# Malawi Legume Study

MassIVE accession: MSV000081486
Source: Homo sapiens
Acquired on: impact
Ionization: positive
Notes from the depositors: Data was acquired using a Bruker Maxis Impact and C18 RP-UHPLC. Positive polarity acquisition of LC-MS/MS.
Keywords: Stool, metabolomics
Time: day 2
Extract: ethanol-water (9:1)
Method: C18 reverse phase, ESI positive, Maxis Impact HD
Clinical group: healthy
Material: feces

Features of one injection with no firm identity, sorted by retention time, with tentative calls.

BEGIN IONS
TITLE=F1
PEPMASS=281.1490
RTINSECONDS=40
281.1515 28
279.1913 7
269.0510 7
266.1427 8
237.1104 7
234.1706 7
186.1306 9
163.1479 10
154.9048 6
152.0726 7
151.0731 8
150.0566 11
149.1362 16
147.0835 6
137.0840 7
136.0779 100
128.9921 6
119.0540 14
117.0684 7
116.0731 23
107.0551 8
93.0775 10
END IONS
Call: Likely formula C14H20N2O4 ([M+H]+, ion C14H21N2O4+). A better scan would help confirm this.
Structure candidates for C14H20N2O4 [M+H]+, most likely first: Tyrosyl-Valine, CC(C)C(NC(=O)C(N)Cc1ccc(O)cc1)C(=O)O, p=0.10; CCCC(NC(=O)C(N)Cc1ccc(O)cc1)C(=O)O (in silico), p=0.04; none of these, p=0.86

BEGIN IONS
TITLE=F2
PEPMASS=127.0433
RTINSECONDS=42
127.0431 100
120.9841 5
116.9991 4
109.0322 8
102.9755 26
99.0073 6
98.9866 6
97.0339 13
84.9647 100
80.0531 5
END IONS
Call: Likely inorganic or metal-containing ion.

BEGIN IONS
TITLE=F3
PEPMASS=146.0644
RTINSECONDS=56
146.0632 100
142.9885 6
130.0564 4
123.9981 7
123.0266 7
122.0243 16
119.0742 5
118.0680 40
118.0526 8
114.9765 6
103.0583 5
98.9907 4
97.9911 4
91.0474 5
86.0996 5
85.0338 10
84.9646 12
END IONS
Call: Best ion formula, uncertain: C6H12NOS+. A better scan would help confirm this.

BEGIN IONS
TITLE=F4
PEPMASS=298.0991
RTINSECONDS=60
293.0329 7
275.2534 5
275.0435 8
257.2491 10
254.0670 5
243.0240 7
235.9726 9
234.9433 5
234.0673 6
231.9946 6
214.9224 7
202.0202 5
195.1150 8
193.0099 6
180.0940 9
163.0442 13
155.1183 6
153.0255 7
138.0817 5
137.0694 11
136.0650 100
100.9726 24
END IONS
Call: [M+H]+ of C11H15N5O3S; best candidate, uncertain: 5'-methylthioadenosine, CSCC1OC(n2cnc3c(N)ncnc32)C(O)C1O. A better scan would help confirm this.
Structure candidates for C11H15N5O3S [M+H]+, most likely first: 5'-methylthioadenosine, CSCC1OC(n2cnc3c(N)ncnc32)C(O)C1O, p=0.52; CSC1C(O)C(CO)OC1n1cnc2c(N)ncnc21, p=0.11; CC1(n2cnc3c(N)ncnc32)OC(CO)C(O)C1S, p=0.04; none of these, p=0.33

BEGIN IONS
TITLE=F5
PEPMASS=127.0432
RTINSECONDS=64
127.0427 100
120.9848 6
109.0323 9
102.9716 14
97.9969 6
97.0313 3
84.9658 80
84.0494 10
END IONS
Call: Likely inorganic or metal-containing ion.

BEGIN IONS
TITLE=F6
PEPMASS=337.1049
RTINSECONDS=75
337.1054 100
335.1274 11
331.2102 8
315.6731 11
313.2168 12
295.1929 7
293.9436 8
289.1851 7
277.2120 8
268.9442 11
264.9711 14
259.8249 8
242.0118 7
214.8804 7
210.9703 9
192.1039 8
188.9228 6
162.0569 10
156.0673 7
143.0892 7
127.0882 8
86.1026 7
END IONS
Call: Best ion formula, uncertain: C18H18NaO5+. Another ion of the same compound would help confirm this.

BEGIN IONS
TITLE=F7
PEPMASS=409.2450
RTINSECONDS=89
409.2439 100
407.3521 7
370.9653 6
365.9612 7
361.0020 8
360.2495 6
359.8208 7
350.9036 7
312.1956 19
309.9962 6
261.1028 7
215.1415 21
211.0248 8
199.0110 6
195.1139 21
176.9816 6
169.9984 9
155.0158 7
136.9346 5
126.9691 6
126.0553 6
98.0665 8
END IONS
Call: The ion is C20H33N4O5+. A better scan would help confirm this.

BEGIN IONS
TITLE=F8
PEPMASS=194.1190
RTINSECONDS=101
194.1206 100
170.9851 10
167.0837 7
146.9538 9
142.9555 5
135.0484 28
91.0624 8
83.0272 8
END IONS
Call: The ion is C11H16NO2+. A better scan would help confirm this.

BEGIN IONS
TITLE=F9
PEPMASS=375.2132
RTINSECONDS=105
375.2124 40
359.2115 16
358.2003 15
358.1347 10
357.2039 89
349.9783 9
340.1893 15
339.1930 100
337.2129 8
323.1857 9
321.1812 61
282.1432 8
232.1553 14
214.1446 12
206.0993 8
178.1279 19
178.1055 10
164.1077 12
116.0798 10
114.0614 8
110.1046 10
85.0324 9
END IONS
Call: Likely formula C17H30N2O7 ([M+H]+, ion C17H31N2O7+). A better scan would help confirm this.

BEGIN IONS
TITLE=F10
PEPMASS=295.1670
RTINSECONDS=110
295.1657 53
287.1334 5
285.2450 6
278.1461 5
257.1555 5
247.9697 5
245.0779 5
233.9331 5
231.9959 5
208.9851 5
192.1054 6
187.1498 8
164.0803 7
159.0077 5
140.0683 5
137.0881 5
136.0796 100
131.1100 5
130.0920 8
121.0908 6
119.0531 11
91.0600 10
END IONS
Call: Likely formula C15H22N2O4 ([M+H]+, ion C15H23N2O4+). Some main peaks are unassigned, so the spectrum may be mixed.

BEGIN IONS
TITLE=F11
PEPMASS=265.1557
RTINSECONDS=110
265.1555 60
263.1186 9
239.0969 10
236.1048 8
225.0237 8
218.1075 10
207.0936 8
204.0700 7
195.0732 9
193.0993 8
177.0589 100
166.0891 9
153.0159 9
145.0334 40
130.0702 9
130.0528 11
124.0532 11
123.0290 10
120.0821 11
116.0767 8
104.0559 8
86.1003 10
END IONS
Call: Likely formula C14H20N2O3 ([M+H]+, ion C14H21N2O3+). Some main peaks are unassigned, so the spectrum may be mixed.

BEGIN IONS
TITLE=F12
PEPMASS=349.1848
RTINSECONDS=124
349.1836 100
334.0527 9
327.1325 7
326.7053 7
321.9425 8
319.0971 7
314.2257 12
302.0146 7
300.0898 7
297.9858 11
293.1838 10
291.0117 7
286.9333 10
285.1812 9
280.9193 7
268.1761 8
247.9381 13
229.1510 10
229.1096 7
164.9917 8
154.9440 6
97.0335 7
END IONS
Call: The ion is C14H30NaO8+. Another ion of the same compound would help confirm this.

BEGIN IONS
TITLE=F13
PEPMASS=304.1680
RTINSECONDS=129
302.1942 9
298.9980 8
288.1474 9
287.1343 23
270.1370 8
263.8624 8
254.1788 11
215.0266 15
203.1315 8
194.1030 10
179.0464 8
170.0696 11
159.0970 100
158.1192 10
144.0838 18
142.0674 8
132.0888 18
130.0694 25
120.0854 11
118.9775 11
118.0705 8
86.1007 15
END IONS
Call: The ion is C16H22N3O3+. A better scan would help confirm this. Some main peaks are unassigned, so the spectrum may be mixed.

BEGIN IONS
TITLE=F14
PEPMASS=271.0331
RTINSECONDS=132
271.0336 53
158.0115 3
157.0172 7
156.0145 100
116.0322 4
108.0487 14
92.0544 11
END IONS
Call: Best structure, with high confidence: sulfamethizole, Cc1nnc(NS(=O)(=O)c2ccc(N)cc2)s1 (C9H10N4O2S2, [M+H]+).

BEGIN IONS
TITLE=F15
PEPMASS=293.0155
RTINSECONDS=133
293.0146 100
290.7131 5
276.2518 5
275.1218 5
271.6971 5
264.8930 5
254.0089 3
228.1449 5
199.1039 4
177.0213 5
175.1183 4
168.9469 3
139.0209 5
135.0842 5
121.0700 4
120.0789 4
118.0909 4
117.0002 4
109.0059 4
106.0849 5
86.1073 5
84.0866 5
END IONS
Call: Best ion formula, uncertain: C9H10N4NaO2S2+. A better scan would help confirm this.

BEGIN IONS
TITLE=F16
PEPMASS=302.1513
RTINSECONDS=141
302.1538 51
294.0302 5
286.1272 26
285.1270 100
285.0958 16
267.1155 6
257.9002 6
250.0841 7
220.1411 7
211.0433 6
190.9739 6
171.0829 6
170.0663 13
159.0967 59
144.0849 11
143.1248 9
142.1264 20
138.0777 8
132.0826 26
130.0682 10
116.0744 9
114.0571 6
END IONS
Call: [M+H]+ of C16H19N3O3; a weak lead is trp-pro, NC(Cc1c[nH]c2ccccc12)C(=O)N1CCCC1C(=O)O or something close to it.

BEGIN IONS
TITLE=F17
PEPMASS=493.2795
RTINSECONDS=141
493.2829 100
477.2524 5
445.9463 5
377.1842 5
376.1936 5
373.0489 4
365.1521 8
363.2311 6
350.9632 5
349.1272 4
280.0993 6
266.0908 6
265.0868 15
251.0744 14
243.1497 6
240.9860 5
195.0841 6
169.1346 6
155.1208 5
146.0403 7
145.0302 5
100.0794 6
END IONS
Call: Best ion formula, uncertain: C28H37N4O4+. A better scan would help confirm this.

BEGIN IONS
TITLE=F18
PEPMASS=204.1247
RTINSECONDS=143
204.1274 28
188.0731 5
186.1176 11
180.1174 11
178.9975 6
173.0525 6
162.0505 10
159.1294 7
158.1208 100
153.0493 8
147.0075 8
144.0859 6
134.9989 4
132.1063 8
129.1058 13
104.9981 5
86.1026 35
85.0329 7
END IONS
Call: The ion is C9H18NO4+. A better scan would help confirm this.

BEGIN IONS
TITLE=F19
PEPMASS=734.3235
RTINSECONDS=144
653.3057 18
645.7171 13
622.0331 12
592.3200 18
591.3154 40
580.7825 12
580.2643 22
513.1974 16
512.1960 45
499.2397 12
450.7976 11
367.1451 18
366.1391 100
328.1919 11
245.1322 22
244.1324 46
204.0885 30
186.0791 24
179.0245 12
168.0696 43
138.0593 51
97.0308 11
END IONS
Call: Best ion formula, uncertain: C28H52N3O19+.
Structure candidates for C28H48N2O19 [M+NH4]+, most likely first: CC(=O)NC1C(OC2C(NC(C)=O)C(O)OC(CO)C2OC2OC(C)C(O)C(O)C2OC2OC(C)C(O)C(O)C2O)OC(CO)C(O)C1O, p=0.08; CC(=O)NC1C(O)OC(CO)C(O)C1OC1OC(C)C(OC2OC(CO)C(O)C(OC3OC(C)C(O)C(O)C3O)C2NC(C)=O)C(O)C1O, p=0.06; CC(=O)NC1C(O)OC(CO)C(O)C1OC1OC(C)C(O)C(OC2OC(CO)C(O)C(OC3OC(C)C(O)C(O)C3O)C2O)C1NC(C)=O, p=0.06; beta-GalpNAc-(1->4)-[alpha-Fucp-(1->2)-Fucp-(1->3)]-GlcpNAc, CC(=O)NC1C(OC2C(CO)OC(O)C(NC(C)=O)C2OC2OC(C)C(O)C(O)C2OC2OC(C)C(O)C(O)C2O)OC(CO)C(O)C1O, p=0.04; CC(=O)NC1C(OC2C(O)C(C)OC(OC3C(O)C(CO)OC(O)C3NC(C)=O)C2O)OC(CO)C(OC2OC(C)C(O)C(O)C2O)C1O, p=0.04; none of these, p=0.72

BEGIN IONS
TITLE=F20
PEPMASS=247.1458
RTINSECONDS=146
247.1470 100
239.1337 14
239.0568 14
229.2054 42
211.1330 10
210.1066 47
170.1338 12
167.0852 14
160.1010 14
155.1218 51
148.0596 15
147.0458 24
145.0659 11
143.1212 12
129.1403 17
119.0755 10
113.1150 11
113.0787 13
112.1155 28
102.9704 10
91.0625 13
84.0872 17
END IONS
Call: Best ion formula, uncertain: C14H19N2O2+. A better scan would help confirm this. Some main peaks are unassigned, so the spectrum may be mixed.

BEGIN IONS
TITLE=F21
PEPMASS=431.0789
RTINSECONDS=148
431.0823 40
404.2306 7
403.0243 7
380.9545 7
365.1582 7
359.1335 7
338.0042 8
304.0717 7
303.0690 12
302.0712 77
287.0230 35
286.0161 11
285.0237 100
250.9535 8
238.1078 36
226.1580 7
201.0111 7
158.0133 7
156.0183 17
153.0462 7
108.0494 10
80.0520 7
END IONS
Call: Likely formula C16H19ClN4O6S ([M+H]+, ion C16H20ClN4O6S+). A better scan would help confirm this.

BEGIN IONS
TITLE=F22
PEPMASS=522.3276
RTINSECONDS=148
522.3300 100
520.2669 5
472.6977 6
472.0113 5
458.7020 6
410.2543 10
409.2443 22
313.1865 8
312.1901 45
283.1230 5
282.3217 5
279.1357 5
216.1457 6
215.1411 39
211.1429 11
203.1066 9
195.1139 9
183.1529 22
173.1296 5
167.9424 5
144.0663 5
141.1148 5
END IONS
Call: Likely formula C26H43N5O6 ([M+H]+, ion C26H44N5O6+). A better scan would help confirm this.
Structure candidates for C26H43N5O6 [M+H]+, most likely first: CCC(C)C(N)C(=O)N1CCCC1C(=O)N1CCCC1C(=O)N1CCCC1C(=O)NC(C(=O)O)C(C)C (in silico), p=0.08; CC(C)CC(N)C(=O)N1CCCC1C(=O)N1CCCC1C(=O)N1CCCC1C(=O)NC(C(=O)O)C(C)C (in silico), p=0.07; none of these, p=0.85
